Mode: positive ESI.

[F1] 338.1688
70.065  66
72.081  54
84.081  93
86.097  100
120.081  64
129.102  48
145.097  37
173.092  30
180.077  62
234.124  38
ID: Likely formula C16H23N3O5 ([M+H]+, ion C16H24N3O5+). A better scan would help confirm this. (p = 0.81). Eluted at 1.6 min.
Annotated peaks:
  70.065 C4H8N+
  72.081 C4H10N+
  84.081 C5H10N+
  86.097 C5H12N+
  120.081 C8H10N+
  129.102 C6H13N2O+
  145.097 C6H13N2O2+
  173.092 C7H13N2O3+
  180.077 C8H10N3O2+
  234.124 C12H16N3O2+

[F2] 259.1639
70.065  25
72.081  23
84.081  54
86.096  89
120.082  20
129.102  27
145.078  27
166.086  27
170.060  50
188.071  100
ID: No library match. Formula: undetermined. Fragments with one fitting formula: 86.096 C5H12N+, 84.081 C5H10N+, 72.081 C4H10N+, 70.065 C4H8N+. Commonly read as 86.096 (leucine or isoleucine immonium), 84.081 (lysine or pipecolate immonium), 70.065 (proline immonium), though other structures fit. Eluted at 1.7 min.

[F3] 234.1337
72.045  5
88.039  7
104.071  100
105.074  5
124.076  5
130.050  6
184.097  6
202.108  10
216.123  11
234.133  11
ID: [M+H]+ of C10H19NO5; best candidate, uncertain: Methyl pantothenate, COC(=O)CCNC(=O)C(O)C(C)(C)CO. (p = 0.65). Eluted at 1.6 min.
Annotated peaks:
  72.045 C3H6NO+
  88.039 C3H6NO2+
  104.071 C4H10NO2+
  124.076 C7H10NO+
  130.050 C5H8NO3+
  184.097 C9H14NO3+ (CH6O2 lost)
  202.108 C9H16NO4+ (CH4O lost)
  216.123 C10H18NO4+ (H2O lost)
  234.133 precursor
Possible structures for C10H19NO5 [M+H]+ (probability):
  Methyl pantothenate, COC(=O)CCNC(=O)C(O)C(C)(C)CO (0.65)
  not listed (0.35)

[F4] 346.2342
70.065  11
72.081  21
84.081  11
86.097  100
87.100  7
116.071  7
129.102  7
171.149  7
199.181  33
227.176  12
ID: Tentatively Leu-Leu-Thr, CC(C)CC(N)C(=O)NC(CC(C)C)C(=O)NC(C(=O)O)C(C)O or a related isomer (C16H31N3O5, [M+H]+). Class: Polypeptides. (p = 0.51). Eluted at 1.6 min.
Annotated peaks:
  70.065 C4H8N+
  72.081 C4H10N+
  84.081 C5H10N+
  86.097 C5H12N+
  116.071 C5H10NO2+
  129.102 C6H13N2O+
  171.149 C9H19N2O+
  199.181 C11H23N2O+
  227.176 C12H23N2O2+

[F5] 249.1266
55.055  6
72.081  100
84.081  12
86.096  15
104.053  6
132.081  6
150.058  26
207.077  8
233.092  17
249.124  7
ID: Likely formula C10H20N2O3S ([M+H]+, ion C10H21N2O3S+). (p = 0.98). Eluted at 1.6 min.
Annotated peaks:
  55.055 C4H7+
  72.081 C4H10N+
  84.081 C5H10N+
  86.096 C5H12N+
  104.053 C4H10NS+
  132.081 C9H10N+
  150.058 C5H12NO2S+ (C5H9NO lost)
  249.124 precursor
Possible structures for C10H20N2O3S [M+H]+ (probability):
  CSCCC(NC(=O)C(N)C(C)C)C(=O)O (0.30)
  not listed (0.70)

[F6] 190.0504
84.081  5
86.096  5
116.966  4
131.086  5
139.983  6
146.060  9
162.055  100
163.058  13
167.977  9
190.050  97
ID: Likely formula C10H7NO3 ([M+H]+, ion C10H8NO3+). A better scan would help confirm this. (p = 0.91). Eluted at 1.6 min.
Annotated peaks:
  146.060 C9H8NO+ (CO2 lost)
  162.055 C9H8NO2+ (CO lost)
  190.050 precursor
Possible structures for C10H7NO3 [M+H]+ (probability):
  Kynurenic acid, O=C(O)c1cc(=O)c2ccccc2[nH]1 (0.06)
  2,8b-dihydro-1aH-oxireno[2,3-a][3]benzazepine-3,4-dione, O=C1NC2OC2c2ccccc2C1=O (0.05)
  not listed (0.89)

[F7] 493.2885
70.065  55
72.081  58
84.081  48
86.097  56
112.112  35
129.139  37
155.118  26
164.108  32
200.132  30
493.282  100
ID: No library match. Candidate ion formulas, none certain: C21H41N4O9+ (score 0.12, explains 96%). Fragments with one fitting formula: 129.139 C7H17N2+, 112.112 C7H14N+, 86.097 C5H12N+, 84.081 C5H10N+, 72.081 C4H10N+, 70.065 C4H8N+. Commonly read as 86.097 (leucine or isoleucine immonium), 84.081 (lysine or pipecolate immonium), 70.065 (proline immonium), though other structures fit. Eluted at 1.5 min.

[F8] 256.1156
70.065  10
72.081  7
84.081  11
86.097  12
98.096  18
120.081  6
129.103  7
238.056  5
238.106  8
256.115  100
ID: Likely formula C10H19NO5 ([M+Na]+, ion C10H19NNaO5+). (p = 0.70). Eluted at 1.6 min.
Annotated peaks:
  70.065 C4H8N+
  72.081 C4H10N+
  84.081 C5H10N+
  86.097 C5H12N+
  98.096 C6H12N+
  120.081 C8H10N+
  238.106 C10H17NNaO4+ (H2O lost)
  256.115 precursor
Possible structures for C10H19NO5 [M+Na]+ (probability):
  Hopantenic acid, CC(C)(CO)C(O)C(=O)NCCCC(=O)O (0.45)
  not listed (0.55)

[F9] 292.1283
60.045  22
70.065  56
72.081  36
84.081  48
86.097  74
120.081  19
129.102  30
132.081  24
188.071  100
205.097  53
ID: Likely NC(CO)C(=O)NC(Cc1c[nH]c2ccccc12)C(=O)O or a close isomer (C14H17N3O4, [M+H]+). (p = 0.72). Eluted at 1.6 min.
Annotated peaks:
  60.045 C2H6NO+
  70.065 C4H8N+
  72.081 C4H10N+
  84.081 C5H10N+
  86.097 C5H12N+
  120.081 C8H10N+
  129.102 C6H13N2O+
  132.081 C9H10N+
  188.071 C11H10NO2+
  205.097 C11H13N2O2+ (C3H5NO2 lost)
Possible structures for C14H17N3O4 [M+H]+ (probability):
  NC(CO)C(=O)NC(Cc1c[nH]c2ccccc12)C(=O)O (0.72)
  not listed (0.28)

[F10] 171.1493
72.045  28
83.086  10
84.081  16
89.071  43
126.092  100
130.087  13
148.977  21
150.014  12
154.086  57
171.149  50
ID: Ion formula probably C9H19N2O+. (p = 0.64). Eluted at 1.6 min.
Annotated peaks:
  72.045 C3H6NO+ (C6H13N lost)
  83.086 C6H11+ (C3H8N2O lost)
  84.081 C5H10N+ (C4H9NO lost)
  89.071 C3H9N2O+ (C6H10 lost)
  126.092 C7H12NO+ (C2H7N lost)
  171.149 precursor
Possible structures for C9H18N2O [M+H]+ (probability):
  3-Cyclohexyl-1,1-dimethylurea, CN(C)C(=O)NC1CCCCC1 (0.11)
  not listed (0.89)

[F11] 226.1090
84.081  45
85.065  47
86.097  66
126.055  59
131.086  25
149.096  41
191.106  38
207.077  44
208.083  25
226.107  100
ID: Ion formula probably C11H16NO4+. A better scan would help confirm this. (p = 0.59). Eluted at 1.6 min.
Annotated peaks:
  84.081 C5H10N+
  85.065 C5H9O+
  86.097 C5H12N+
  126.055 C6H8NO2+
  131.086 C10H11+ (CH5NO4 lost)
  149.096 C10H13O+ (CH3NO3 lost)
  226.107 precursor

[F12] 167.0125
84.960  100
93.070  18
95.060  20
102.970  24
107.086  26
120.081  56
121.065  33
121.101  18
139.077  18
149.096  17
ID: Reads as inorganic or metal-containing ion. A better scan would help confirm this. (p = 0.78). Eluted at 1.6 min.

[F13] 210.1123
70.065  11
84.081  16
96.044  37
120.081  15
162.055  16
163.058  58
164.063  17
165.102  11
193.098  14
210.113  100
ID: Ion formula probably C11H16NO3+. (p = 0.57). Eluted at 1.6 min.
Annotated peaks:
  70.065 C4H8N+
  84.081 C5H10N+
  96.044 C5H6NO+
  120.081 C8H10N+ (C3H6O3 lost)
  162.055 C9H8NO2+ (C2H8O lost)
  210.113 precursor

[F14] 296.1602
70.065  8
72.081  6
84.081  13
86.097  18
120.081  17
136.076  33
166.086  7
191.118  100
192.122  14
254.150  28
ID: Likely formula C14H21N3O4 ([M+H]+, ion C14H22N3O4+). (p = 0.71). Eluted at 1.6 min.
Annotated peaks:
  70.065 C4H8N+
  72.081 C4H10N+
  84.081 C5H10N+
  86.097 C5H12N+
  120.081 C8H10N+
  136.076 C8H10NO+
  166.086 C9H12NO2+
  191.118 C11H15N2O+
  254.150 C12H20N3O3+ (C2H2O lost)

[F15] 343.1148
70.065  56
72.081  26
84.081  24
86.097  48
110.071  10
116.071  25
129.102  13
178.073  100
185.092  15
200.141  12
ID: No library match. Candidate ion formulas, none certain: C14H19N2O8+ (score 0.10, explains 92%). Fragments with one fitting formula: 116.071 C5H10NO2+, 86.097 C5H12N+, 84.081 C5H10N+, 72.081 C4H10N+, 70.065 C4H8N+. Commonly read as 86.097 (leucine or isoleucine immonium), 84.081 (lysine or pipecolate immonium), 70.065 (proline immonium), though other structures fit. Eluted at 1.6 min.

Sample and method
Source: Mus musculus
MS platform: Q-Exactive
Preparation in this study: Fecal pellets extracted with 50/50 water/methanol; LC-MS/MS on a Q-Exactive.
Setting: In chamber
Latitude and longitude as deposited: 32.84 N, 117.26 W
Time: collection 1
Treatment: intermittent hypoxia (IHH)
Extract: 50/50 water/methanol
Material: feces
Dose: 4 weeks
Genotype: LDLR knockout
Medium: high-fat diet
Cage: 9
Data set: Mouse Fecal Metabolites
Repository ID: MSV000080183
